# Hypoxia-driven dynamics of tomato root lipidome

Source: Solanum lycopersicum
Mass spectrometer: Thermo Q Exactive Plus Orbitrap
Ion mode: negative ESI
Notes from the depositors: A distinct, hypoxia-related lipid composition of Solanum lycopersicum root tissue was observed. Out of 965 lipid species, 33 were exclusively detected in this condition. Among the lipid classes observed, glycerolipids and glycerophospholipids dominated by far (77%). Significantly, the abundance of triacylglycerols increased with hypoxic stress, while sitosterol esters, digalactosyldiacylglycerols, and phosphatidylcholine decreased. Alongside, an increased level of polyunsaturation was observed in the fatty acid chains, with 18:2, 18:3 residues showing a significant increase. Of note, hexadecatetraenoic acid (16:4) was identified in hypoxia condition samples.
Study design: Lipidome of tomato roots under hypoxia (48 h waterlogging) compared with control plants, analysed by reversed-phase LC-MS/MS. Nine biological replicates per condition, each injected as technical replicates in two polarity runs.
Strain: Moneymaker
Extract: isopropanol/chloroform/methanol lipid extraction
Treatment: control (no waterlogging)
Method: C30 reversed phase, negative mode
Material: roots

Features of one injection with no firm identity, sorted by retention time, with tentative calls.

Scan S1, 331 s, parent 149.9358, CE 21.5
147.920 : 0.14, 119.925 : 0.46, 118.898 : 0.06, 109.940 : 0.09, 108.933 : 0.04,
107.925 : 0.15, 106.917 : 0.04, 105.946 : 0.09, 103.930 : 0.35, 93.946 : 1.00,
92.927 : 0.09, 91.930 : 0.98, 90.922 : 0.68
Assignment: Reads as inorganic or metal-containing ion.

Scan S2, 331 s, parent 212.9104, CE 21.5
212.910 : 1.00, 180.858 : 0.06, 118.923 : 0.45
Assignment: Reads as inorganic or metal-containing ion.

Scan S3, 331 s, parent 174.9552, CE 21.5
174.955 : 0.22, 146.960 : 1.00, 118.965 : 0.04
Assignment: Reads as inorganic or metal-containing ion.

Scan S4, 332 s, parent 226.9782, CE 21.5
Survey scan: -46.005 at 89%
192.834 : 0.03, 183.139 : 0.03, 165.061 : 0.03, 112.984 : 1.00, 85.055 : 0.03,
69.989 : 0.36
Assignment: Reads as inorganic or metal-containing ion. A better scan would help confirm this.

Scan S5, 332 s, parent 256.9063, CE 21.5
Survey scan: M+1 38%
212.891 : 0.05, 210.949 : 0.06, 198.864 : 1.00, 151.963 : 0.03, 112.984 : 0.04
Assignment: Reads as inorganic or metal-containing ion.

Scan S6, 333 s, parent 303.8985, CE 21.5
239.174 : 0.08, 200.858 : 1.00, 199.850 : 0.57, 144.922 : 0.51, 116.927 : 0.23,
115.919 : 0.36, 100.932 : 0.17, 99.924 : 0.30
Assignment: Reads as inorganic or metal-containing ion.

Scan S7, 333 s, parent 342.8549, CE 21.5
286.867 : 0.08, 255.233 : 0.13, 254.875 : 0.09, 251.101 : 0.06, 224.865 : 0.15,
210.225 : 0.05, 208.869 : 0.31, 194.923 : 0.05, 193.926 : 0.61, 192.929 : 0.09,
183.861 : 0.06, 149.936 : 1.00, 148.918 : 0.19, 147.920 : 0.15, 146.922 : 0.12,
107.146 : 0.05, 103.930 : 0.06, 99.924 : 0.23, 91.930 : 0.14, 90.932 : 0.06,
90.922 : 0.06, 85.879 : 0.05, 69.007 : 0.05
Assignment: Reads as inorganic or metal-containing ion.

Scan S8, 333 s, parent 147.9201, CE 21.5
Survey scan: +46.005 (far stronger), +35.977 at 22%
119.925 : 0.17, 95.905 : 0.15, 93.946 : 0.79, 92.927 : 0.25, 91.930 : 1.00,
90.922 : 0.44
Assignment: Reads as inorganic or metal-containing ion.

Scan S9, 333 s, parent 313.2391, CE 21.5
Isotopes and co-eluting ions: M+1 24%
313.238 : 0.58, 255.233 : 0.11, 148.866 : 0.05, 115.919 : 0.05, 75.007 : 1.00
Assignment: Ion formula C18H33O4-; adduct and structure open. A better scan would help confirm this.

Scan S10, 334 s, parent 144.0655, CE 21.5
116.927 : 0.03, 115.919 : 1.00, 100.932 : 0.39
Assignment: Reads as inorganic or metal-containing ion.

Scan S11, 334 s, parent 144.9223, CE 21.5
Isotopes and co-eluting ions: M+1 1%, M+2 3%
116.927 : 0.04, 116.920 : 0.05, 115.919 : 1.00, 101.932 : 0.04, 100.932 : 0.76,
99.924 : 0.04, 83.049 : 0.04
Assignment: Reads as inorganic or metal-containing ion.

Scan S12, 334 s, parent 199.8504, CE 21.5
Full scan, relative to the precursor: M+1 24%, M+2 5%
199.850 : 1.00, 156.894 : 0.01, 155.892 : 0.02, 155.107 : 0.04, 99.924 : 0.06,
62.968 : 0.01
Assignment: Reads as inorganic or metal-containing ion.

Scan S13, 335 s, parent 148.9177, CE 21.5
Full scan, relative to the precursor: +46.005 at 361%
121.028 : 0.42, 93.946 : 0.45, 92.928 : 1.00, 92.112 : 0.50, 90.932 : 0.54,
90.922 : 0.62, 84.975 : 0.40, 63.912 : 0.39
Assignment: Reads as inorganic or metal-containing ion.

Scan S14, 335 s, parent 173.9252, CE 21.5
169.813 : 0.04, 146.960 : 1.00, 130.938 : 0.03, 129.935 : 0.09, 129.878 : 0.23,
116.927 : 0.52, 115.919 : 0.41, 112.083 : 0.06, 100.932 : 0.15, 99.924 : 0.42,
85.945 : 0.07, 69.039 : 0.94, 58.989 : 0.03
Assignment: Reads as inorganic or metal-containing ion.

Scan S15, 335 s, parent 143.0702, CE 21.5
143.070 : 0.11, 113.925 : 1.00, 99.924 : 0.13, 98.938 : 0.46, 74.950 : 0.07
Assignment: Reads as inorganic or metal-containing ion. The spectrum may be mixed.

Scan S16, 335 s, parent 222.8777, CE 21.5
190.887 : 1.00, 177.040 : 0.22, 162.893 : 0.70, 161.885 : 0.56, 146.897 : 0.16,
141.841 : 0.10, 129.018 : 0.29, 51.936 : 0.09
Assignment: Reads as inorganic or metal-containing ion.

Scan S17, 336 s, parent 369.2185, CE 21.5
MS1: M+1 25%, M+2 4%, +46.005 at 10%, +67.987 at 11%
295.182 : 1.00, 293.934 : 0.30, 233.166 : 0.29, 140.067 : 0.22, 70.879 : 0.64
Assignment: Tentative composition C22H29N2O3-.

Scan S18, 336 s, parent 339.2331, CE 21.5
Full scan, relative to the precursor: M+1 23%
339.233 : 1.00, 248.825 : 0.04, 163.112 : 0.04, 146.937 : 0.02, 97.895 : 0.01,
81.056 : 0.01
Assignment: C23H31O2-; most likely C23H32O2 as [M-H]-. No structure assigned.

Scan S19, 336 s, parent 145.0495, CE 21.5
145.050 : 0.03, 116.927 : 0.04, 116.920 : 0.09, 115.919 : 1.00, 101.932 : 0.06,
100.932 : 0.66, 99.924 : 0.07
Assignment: Reads as inorganic or metal-containing ion. The spectrum may be mixed.
